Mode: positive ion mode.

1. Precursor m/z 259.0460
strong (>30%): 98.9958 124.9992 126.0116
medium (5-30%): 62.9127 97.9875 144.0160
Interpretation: Likely formula C8H10N4O4S ([M+H]+, ion C8H11N4O4S+). Retention 2.2 min.
Structure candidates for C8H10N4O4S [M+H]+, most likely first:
- CON=C(C(=O)NCC(=O)O)c1csc(N)n1 (in silico) 0.19
- other 0.81
Fragment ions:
- 97.9875 C3NO3+
- 98.9958 C3HNO3+•
- 126.0116 C4H4N3S+
- 144.0160 C4H4N2O4+•

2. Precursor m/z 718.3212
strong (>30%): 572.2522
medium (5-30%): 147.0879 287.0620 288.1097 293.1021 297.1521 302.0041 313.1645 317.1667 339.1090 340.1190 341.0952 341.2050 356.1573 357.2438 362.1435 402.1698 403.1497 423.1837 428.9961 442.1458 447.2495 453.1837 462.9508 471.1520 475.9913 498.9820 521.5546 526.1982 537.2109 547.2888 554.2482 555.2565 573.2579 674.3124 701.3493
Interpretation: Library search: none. No confident formula. Retention 4.6 min.

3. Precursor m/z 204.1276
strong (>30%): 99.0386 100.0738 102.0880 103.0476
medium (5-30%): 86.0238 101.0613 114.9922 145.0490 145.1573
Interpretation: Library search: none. No confident formula. Retention 1.7 min.

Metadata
Sample origin: Homo sapiens
Instrument: micrOTOF-Q II
Study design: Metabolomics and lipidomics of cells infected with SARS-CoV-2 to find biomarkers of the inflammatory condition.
Method: HPLC-MS, micrOTOF-Q II
Dataset: Study on the metabolomics and lipidomics approach of cells infected by SARS-CoV-2 virus (Brazil)
